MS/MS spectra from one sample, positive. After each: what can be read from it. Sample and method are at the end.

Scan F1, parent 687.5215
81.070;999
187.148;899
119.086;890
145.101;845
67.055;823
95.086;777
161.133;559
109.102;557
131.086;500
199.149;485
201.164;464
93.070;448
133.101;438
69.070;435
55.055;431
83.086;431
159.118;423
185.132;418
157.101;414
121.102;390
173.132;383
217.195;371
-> Small ions: 173.132 C13H17+, 161.133 C12H17+, 159.118 C12H15+, 157.101 C12H13+, 145.101 C11H13+, 131.086 C10H11+, 119.086 C9H11+, 109.102 C8H13+, 95.086 C7H11+, 93.070 C7H9+, 83.086 C6H11+, 81.070 C6H9+, 69.070 C5H9+, 67.055 C5H7+, 55.055 C4H7+. Formula: undetermined. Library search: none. Eluted at 6.8 min.

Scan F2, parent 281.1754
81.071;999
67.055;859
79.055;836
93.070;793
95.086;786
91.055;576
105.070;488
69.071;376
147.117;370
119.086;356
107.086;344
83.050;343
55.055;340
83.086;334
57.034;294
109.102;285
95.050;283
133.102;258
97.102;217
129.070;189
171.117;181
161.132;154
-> Small ions: 161.132 C12H17+, 147.117 C11H15+, 119.086 C9H11+, 109.102 C8H13+, 107.086 C8H11+, 105.070 C8H9+, 97.102 C7H13+, 95.086 C7H11+, 95.050 C6H7O+, 93.070 C7H9+, 91.055 C7H7+, 83.086 C6H11+, 83.050 C5H7O+, 81.071 C6H9+, 79.055 C6H7+, 69.071 C5H9+, 67.055 C5H7+, 57.034 C3H5O+, 55.055 C4H7+. Commonly read as 91.055 (benzyl or tropylium), though other structures fit. Formula: undetermined. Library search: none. Eluted at 6.8 min.

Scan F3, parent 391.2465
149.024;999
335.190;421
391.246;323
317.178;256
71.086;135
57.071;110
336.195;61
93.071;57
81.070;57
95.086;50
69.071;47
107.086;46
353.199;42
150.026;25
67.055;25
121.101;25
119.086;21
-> Small ions: 95.086 C7H11+, 93.071 C7H9+, 81.070 C6H9+, 71.086 C5H11+, 57.071 C4H9+. Formula: undetermined. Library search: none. Eluted at 6.8 min.

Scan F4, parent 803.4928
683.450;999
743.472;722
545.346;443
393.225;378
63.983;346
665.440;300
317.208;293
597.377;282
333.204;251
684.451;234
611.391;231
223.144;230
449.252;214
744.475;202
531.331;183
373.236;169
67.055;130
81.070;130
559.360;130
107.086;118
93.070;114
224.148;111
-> Small ions: 107.086 C8H11+, 93.070 C7H9+, 81.070 C6H9+, 67.055 C5H7+. Formula: undetermined. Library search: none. Eluted at 6.8 min.

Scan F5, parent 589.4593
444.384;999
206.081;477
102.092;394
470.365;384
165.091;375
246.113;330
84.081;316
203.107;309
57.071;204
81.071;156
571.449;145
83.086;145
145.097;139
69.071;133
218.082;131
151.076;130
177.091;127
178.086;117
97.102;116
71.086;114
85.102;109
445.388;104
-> Small ions: 145.097 C6H13N2O2+, 102.092 C5H12NO+, 97.102 C7H13+, 85.102 C6H13+, 84.081 C5H10N+, 83.086 C6H11+, 81.071 C6H9+, 71.086 C5H11+, 69.071 C5H9+, 57.071 C4H9+. Commonly read as 84.081 (lysine or pipecolate immonium), though other structures fit. Formula: undetermined. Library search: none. Eluted at 6.8 min.

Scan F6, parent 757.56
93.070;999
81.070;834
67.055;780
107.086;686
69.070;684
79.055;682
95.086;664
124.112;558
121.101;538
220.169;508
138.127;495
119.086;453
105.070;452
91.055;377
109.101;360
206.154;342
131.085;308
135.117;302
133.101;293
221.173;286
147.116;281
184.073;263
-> Small ions: 147.116 C11H15+, 138.127 C9H16N+, 131.085 C10H11+, 124.112 C8H14N+, 119.086 C9H11+, 109.101 C8H13+, 107.086 C8H11+, 105.070 C8H9+, 95.086 C7H11+, 93.070 C7H9+, 91.055 C7H7+, 81.070 C6H9+, 79.055 C6H7+, 69.070 C5H9+, 67.055 C5H7+. Commonly read as 91.055 (benzyl or tropylium), though other structures fit. Formula: undetermined. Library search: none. Eluted at 6.8 min.

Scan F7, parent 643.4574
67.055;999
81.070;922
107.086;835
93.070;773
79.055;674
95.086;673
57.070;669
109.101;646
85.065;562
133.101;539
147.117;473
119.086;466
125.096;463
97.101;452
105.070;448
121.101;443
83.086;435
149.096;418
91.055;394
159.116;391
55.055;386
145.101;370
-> Small ions: 147.117 C11H15+, 145.101 C11H13+, 119.086 C9H11+, 109.101 C8H13+, 107.086 C8H11+, 105.070 C8H9+, 97.101 C7H13+, 95.086 C7H11+, 93.070 C7H9+, 91.055 C7H7+, 85.065 C5H9O+, 83.086 C6H11+, 81.070 C6H9+, 79.055 C6H7+, 67.055 C5H7+, 57.070 C4H9+, 55.055 C4H7+. Commonly read as 91.055 (benzyl or tropylium), though other structures fit. Formula: undetermined. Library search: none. Eluted at 6.9 min.

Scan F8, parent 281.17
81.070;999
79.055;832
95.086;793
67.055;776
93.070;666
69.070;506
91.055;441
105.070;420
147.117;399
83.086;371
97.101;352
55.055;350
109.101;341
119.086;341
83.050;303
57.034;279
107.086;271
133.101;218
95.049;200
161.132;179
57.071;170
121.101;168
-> Small ions: 161.132 C12H17+, 147.117 C11H15+, 119.086 C9H11+, 109.101 C8H13+, 107.086 C8H11+, 105.070 C8H9+, 97.101 C7H13+, 95.086 C7H11+, 95.049 C6H7O+, 93.070 C7H9+, 91.055 C7H7+, 83.086 C6H11+, 83.050 C5H7O+, 81.070 C6H9+, 79.055 C6H7+, 69.070 C5H9+, 67.055 C5H7+, 57.071 C4H9+, 57.034 C3H5O+, 55.055 C4H7+. Commonly read as 91.055 (benzyl or tropylium), though other structures fit. Formula: undetermined. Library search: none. Eluted at 6.9 min.

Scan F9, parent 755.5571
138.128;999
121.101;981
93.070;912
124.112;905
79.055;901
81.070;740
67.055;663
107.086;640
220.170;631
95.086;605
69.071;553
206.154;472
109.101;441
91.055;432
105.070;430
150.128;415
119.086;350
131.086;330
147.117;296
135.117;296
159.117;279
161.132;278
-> Small ions: 161.132 C12H17+, 159.117 C12H15+, 150.128 C10H16N+, 147.117 C11H15+, 138.128 C9H16N+, 131.086 C10H11+, 124.112 C8H14N+, 119.086 C9H11+, 109.101 C8H13+, 107.086 C8H11+, 105.070 C8H9+, 95.086 C7H11+, 93.070 C7H9+, 91.055 C7H7+, 81.070 C6H9+, 79.055 C6H7+, 69.071 C5H9+, 67.055 C5H7+. Commonly read as 91.055 (benzyl or tropylium), though other structures fit. Formula: undetermined. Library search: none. Eluted at 6.9 min.

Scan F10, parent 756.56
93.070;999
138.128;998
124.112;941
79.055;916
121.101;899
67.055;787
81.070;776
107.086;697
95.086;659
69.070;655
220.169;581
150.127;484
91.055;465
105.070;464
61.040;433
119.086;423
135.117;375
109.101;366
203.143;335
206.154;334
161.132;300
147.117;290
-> Small ions: 161.132 C12H17+, 150.127 C10H16N+, 147.117 C11H15+, 138.128 C9H16N+, 124.112 C8H14N+, 119.086 C9H11+, 109.101 C8H13+, 107.086 C8H11+, 105.070 C8H9+, 95.086 C7H11+, 93.070 C7H9+, 91.055 C7H7+, 81.070 C6H9+, 79.055 C6H7+, 69.070 C5H9+, 67.055 C5H7+. Commonly read as 91.055 (benzyl or tropylium), though other structures fit. Formula: undetermined. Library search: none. Eluted at 6.9 min.

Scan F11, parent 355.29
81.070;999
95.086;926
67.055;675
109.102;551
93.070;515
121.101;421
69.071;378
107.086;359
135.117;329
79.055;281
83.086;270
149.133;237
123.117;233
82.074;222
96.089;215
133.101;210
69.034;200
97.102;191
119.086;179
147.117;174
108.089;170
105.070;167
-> Small ions: 149.133 C11H17+, 147.117 C11H15+, 123.117 C9H15+, 119.086 C9H11+, 109.102 C8H13+, 107.086 C8H11+, 105.070 C8H9+, 97.102 C7H13+, 95.086 C7H11+, 93.070 C7H9+, 83.086 C6H11+, 81.070 C6H9+, 79.055 C6H7+, 69.071 C5H9+, 69.034 C4H5O+, 67.055 C5H7+. Formula: undetermined. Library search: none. Eluted at 6.9 min.

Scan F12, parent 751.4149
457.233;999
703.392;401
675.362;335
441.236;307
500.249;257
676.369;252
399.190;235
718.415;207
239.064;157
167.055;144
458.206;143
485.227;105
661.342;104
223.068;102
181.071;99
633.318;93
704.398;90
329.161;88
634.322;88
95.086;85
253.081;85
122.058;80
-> Small ions: 95.086 C7H11+. Formula: undetermined. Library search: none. Eluted at 6.9 min.

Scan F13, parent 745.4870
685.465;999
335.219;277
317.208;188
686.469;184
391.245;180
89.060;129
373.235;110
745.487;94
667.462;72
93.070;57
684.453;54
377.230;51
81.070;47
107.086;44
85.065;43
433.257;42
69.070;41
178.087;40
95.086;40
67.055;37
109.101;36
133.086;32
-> Small ions: 93.070 C7H9+, 89.060 C4H9O2+. Formula: undetermined. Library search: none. Eluted at 7.0 min.

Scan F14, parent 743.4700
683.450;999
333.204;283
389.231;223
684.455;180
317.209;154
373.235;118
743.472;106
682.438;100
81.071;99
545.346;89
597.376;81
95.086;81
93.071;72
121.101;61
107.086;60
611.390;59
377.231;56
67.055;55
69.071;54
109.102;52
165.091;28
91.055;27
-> Small ions: 109.102 C8H13+, 107.086 C8H11+, 95.086 C7H11+, 93.071 C7H9+, 81.071 C6H9+, 69.071 C5H9+, 67.055 C5H7+. Formula: undetermined. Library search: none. Eluted at 7.0 min.

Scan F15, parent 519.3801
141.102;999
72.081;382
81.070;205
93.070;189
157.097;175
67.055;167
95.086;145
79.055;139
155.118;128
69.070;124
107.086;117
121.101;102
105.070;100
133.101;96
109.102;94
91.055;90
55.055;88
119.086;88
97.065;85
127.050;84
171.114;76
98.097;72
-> Small ions: 157.097 C7H13N2O2+, 127.050 C5H7N2O2+, 119.086 C9H11+, 109.102 C8H13+, 107.086 C8H11+, 105.070 C8H9+, 98.097 C6H12N+, 97.065 C6H9O+, 95.086 C7H11+, 93.070 C7H9+, 91.055 C7H7+, 81.070 C6H9+, 79.055 C6H7+, 72.081 C4H10N+, 69.070 C5H9+, 67.055 C5H7+, 55.055 C4H7+. Formula: undetermined. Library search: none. Eluted at 7.1 min.

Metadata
Source: Euphorbiaceae
Mass spectrometer: Q-Exactive Plus
Preparation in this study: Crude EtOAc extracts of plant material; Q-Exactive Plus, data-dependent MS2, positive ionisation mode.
Method: Q-Exactive Plus, ddMS2, positive mode
Material: plant crude extract
Extract: ethyl acetate
Setting: New Caledonia
Study: New Caledonian Euphorbiaceae part1
Accession: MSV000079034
